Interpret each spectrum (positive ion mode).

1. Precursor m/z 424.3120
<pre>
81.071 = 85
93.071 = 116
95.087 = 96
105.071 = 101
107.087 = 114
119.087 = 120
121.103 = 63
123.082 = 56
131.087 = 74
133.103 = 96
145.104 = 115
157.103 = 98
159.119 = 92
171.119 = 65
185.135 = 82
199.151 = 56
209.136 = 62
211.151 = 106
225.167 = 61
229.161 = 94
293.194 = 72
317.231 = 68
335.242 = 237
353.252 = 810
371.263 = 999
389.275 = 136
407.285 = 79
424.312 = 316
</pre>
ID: Neutral losses: H2O + NH3 to 389.275. Eluted at 5.9 min.

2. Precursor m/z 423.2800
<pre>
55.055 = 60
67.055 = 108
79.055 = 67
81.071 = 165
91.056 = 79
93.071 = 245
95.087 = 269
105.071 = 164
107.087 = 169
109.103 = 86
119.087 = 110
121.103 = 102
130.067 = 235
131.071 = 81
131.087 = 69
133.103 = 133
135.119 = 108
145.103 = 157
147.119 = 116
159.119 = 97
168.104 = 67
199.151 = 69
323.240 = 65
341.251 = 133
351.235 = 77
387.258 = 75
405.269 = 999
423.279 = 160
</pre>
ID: Neutral losses: H2O to 405.269. By mass alone: 79.055 C6H7+, 67.055 C5H7+, 55.055 C4H7+. Eluted at 5.9 min.

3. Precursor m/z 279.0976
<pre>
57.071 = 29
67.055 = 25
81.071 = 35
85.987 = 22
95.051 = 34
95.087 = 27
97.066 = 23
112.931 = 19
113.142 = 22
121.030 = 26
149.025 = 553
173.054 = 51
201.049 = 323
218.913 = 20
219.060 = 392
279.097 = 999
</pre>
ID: Ion formula probably C13H15N2O5+. The call may need more than this one scan. Eluted at 6.0 min.

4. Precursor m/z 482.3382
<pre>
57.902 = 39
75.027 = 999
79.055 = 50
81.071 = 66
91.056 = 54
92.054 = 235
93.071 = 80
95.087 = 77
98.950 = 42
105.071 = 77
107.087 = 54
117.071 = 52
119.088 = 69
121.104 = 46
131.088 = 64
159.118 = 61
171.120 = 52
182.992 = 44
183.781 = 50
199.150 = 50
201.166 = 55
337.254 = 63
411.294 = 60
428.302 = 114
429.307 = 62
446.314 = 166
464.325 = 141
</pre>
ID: Neutral losses: H2O to 464.325. By mass alone: 95.087 C7H11+. Eluted at 6.0 min.

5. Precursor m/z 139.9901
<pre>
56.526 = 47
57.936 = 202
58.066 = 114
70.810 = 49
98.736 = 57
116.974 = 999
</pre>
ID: Likely inorganic or metal-containing ion. (p = 0.80). Eluted at 6.0 min.

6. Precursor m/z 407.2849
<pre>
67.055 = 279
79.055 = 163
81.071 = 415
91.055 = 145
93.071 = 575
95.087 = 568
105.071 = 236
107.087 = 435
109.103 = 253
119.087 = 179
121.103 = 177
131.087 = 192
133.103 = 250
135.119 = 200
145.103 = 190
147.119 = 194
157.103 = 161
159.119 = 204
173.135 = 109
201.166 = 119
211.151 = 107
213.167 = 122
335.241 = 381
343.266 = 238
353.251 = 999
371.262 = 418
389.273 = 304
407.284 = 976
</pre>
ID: Neutral losses: H2O to 389.273, 2 H2O to 371.262, 3 H2O to 353.251. Eluted at 6.1 min.

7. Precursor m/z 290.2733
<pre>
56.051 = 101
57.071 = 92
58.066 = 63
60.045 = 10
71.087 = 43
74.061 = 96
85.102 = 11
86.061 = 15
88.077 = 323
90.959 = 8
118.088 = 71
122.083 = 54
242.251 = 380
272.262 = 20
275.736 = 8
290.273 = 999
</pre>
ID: By mass alone: 74.061 C3H8NO+, 71.087 C5H11+, 58.066 C3H8N+. Eluted at 6.1 min.

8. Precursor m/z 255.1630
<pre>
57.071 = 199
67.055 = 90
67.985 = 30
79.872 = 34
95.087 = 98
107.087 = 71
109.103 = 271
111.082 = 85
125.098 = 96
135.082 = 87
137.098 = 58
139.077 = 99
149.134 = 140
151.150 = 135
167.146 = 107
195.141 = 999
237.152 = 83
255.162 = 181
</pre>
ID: Neutral losses: C2H4O2 to 195.141. By mass alone: 57.071 C4H9+. Eluted at 6.1 min.

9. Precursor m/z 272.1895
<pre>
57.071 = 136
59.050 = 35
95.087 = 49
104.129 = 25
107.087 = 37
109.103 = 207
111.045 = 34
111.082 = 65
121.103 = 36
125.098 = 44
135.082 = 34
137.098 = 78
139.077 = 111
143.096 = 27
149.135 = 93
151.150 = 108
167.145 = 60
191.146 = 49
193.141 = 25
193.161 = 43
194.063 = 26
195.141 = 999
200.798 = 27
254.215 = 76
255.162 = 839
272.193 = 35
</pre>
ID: Neutral losses: NH3 to 255.162. By mass alone: 57.071 C4H9+. Eluted at 6.1 min.

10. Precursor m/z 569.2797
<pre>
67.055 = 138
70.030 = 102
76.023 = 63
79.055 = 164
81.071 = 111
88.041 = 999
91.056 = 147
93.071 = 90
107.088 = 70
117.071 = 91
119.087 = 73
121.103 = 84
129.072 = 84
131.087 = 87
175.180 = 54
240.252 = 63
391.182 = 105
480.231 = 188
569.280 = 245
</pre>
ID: By mass alone: 81.071 C6H9+, 70.030 C3H4NO+, 67.055 C5H7+. Eluted at 6.1 min.

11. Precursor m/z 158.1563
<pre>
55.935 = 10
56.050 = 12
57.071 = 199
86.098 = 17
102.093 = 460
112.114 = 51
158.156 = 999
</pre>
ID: Neutral losses: C2H6O to 112.114, C4H8 to 102.093. Eluted at 6.1 min.

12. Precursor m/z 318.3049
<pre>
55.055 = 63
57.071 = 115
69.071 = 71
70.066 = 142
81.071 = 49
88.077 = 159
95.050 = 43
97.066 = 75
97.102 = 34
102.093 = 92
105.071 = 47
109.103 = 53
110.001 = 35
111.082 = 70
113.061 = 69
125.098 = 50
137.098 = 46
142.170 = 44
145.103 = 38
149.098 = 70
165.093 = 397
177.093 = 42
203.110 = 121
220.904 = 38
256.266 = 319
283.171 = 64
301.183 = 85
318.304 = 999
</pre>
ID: By mass alone: 95.050 C6H7O+, 70.066 C4H8N+, 69.071 C5H9+. Eluted at 6.2 min.

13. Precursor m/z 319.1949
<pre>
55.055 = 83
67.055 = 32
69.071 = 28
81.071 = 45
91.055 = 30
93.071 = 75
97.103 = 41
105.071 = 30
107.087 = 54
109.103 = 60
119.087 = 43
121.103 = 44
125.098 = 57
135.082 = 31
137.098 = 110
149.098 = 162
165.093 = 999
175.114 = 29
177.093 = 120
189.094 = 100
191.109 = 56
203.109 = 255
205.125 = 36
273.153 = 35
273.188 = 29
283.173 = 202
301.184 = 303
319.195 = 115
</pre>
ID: Neutral losses: H2O to 301.184, 2 H2O to 283.173. By mass alone: 55.055 C4H7+. Eluted at 6.2 min.

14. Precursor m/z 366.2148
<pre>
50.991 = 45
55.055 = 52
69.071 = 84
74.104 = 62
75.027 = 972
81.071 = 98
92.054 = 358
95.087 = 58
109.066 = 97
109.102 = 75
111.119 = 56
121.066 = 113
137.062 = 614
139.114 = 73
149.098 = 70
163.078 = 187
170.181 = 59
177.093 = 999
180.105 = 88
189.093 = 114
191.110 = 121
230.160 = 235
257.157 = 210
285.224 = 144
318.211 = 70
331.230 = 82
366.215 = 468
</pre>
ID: By mass alone: 69.071 C5H9+, 55.055 C4H7+. Eluted at 6.2 min.

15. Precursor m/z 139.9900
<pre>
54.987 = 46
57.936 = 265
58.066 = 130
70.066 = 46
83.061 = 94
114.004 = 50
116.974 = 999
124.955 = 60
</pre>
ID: Likely inorganic or metal-containing ion. This scan alone may not settle the call. (p = 0.76). Eluted at 6.3 min.

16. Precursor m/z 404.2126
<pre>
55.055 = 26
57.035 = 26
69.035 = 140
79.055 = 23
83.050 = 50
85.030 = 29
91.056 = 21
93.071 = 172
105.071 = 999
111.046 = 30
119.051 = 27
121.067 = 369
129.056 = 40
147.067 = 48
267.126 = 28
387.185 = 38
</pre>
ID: Ion formula probably C19H34NO6S+. This scan alone may not settle the call. Much of the strong signal is not assigned to this ion. Eluted at 6.3 min.

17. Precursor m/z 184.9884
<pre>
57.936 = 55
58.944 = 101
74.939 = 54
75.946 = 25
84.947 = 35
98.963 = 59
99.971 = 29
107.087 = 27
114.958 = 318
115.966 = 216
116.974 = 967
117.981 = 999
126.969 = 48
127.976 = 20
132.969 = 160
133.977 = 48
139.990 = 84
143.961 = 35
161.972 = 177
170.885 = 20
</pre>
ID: Likely inorganic or metal-containing ion. (p = 0.80). Eluted at 6.3 min.

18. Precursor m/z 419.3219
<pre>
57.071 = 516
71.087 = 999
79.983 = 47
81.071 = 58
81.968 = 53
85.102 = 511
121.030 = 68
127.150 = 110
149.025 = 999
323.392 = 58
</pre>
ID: By mass alone: 81.071 C6H9+, 71.087 C5H11+. Eluted at 6.3 min.

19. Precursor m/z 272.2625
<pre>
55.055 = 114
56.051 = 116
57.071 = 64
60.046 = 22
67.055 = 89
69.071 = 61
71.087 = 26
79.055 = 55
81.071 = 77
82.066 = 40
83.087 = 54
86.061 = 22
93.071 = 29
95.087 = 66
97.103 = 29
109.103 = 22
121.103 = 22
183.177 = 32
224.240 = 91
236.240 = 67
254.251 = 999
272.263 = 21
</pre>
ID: Neutral losses: H2O to 254.251. By mass alone: 67.055 C5H7+, 57.071 C4H9+, 56.051 C3H6N+, 55.055 C4H7+. Eluted at 6.3 min.

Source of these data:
Organism or sample type: Mus musculus
MS platform: Q Exactive
Dataset: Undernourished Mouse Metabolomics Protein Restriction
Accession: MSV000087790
